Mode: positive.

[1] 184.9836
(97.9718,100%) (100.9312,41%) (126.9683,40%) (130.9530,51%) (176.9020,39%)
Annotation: Ion formula probably C3H6O7P+. Some main peaks are unassigned, so the spectrum may be mixed. Retention time: 102 s.

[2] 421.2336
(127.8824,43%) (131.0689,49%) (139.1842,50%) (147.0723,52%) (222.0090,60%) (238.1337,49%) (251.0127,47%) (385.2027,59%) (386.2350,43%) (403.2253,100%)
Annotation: Neutral losses: H2O to 403.2253. Retention time: 194 s.

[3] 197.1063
(102.0177,11%) (115.0545,10%)(C9H7+ (loss of C4H6N2)) (131.0736,10%) (154.0665,21%)(C11H8N+ (loss of C2H5N)) (155.0721,22%) (169.0791,11%) (181.0747,40%)(C12H9N2+ (loss of CH4)) (182.0842,100%) (183.0854,11%) (197.1083,22%)(C13H13N2+ precursor)
Annotation: Likely formula C13H12N2 ([M+H]+, ion C13H13N2+). Retention time: 200 s.

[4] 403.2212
(190.0866,32%)(C11H12NO2+) (200.0896,24%) (213.1027,25%)(C13H13N2O+) (239.1220,33%) (241.1407,24%) (353.1820,32%) (371.1998,30%)(C21H27N2O4+ (loss of CH4O)) (385.2124,100%)(C22H29N2O4+ (loss of H2O)) (386.2161,66%) (387.2126,41%)
Annotation: Ion formula probably C22H31N2O5+. Retention time: 214 s.

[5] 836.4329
(174.0925,48%)(C11H12NO+) (188.1185,33%)(C11H14N3+) (226.1443,31%) (385.3362,30%) (387.2253,100%) (388.2419,58%) (444.0446,24%) (449.5221,31%) (517.3544,27%) (569.1050,27%)
Annotation: Tentatively COc1ccc(CNC(=O)CCC(=O)N2CC3CC(C2)c2cccc(=O)n2C3)cc1 or a related isomer (C23H27N3O4, [2M+NH4]+). This ion alone may not settle the call. Retention time: 216 s.

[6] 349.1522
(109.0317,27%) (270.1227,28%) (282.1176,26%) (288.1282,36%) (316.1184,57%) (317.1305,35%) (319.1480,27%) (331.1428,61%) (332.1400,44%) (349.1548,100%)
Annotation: Neutral losses: H2O to 331.1428, CH4O to 317.1305. Retention time: 226 s.

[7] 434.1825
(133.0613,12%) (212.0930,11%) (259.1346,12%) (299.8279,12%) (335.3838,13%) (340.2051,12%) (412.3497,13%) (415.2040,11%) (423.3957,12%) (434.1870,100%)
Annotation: Composition C23H26FN3NaO3+; not identified further. This ion alone may not settle the call. Retention time: 232 s.

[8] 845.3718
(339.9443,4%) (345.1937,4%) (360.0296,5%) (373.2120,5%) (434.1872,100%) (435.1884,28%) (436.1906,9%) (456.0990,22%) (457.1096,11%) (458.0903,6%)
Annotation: Tentatively O=C(CCC(=O)N1CC2CC(C1)c1cccc(=O)n1C2)NCCc1ccccc1F or a related isomer (C23H26FN3O3, [2M+Na]+). Likely class: Lupin alkaloids. This ion alone may not settle the call. Retention time: 235 s.

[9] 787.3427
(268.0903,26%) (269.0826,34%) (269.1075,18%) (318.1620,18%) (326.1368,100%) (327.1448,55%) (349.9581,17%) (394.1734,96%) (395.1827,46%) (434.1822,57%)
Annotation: Likely formula C22H23N3O4 ([2M+H]+, ion C44H47N6O8+). This ion alone may not settle the call. Retention time: 240 s.

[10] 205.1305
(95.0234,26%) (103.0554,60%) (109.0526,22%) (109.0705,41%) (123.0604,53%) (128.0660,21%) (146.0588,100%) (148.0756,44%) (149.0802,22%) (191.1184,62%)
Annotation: Neutral losses: C3H9N to 146.0588. Retention time: 241 s.

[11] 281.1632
(103.0536,13%)(C8H7+) (105.0698,11%)(C8H9+) (115.0555,11%)(C9H7+) (117.0545,14%) (123.0600,14%) (130.0661,90%)(C9H8N+) (132.0809,100%)(C9H10N+) (133.0857,31%) (191.0727,15%) (235.0572,12%)
Annotation: Likely formula C18H20N2O ([M+H]+, ion C18H21N2O+). Retention time: 241 s.
Chance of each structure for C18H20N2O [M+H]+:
0.30 O=C(NCCc1ccccc1)C1Cc2ccccc2CN1
0.11 Cc1ccc(NC(=O)C2Cc3ccccc3CN2)cc1C
0.04 Cc1cc(C)cc(NC(=O)C2Cc3ccccc3CN2)c1
0.04 CCc1ccccc1NC(=O)C1Cc2ccccc2CN1
0.04 Cc1cccc(NC(=O)C2Cc3ccccc3CN2)c1C
0.47 not listed

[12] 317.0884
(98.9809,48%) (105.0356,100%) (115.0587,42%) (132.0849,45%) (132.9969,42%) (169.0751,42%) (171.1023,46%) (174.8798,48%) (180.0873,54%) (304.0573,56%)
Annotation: Composition C17H14N2NaO3+; not identified further. This ion alone may not settle the call. Some main peaks are unassigned, so the spectrum may be mixed. Retention time: 251 s.

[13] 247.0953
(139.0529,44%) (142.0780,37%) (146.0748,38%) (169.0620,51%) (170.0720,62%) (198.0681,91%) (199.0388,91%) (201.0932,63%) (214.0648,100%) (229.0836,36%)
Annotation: Composition C14H15O4+; not identified further. Some main peaks are unassigned, so the spectrum may be mixed. Retention time: 251 s.

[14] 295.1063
(104.8842,10%) (105.0327,100%)(C7H5O+) (106.0370,10%) (146.0593,25%)(C9H8NO+) (159.0598,11%) (186.0634,10%) (187.0390,11%)(C11H7O3+) (194.0972,12%)(C14H12N+) (204.0773,20%) (222.0923,10%)(C15H12NO+ (loss of C2H3NO2))
Annotation: Tentatively N#CC1C(O)C(O)c2ccccc2N1C(=O)c1ccccc1 or a related isomer (C17H14N2O3, [M+H]+). Retention time: 254 s.
Chance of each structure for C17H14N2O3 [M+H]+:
0.43 N#CC1C(O)C(O)c2ccccc2N1C(=O)c1ccccc1
0.57 not listed

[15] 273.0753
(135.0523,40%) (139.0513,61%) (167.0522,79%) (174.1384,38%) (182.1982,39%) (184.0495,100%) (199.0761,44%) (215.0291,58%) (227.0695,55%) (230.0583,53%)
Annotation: Likely formula C15H12O5 ([M+H]+, ion C15H13O5+). Some main peaks are unassigned, so the spectrum may be mixed. Retention time: 255 s.

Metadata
MS platform: maXis
Preparation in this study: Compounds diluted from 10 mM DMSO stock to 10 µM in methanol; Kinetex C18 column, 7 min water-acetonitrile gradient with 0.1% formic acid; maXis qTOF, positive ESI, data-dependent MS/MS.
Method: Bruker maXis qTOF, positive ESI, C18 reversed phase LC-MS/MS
Material: natural product library compound MLS000728598
Run type: standard
Data set: NIH Natural Products Library
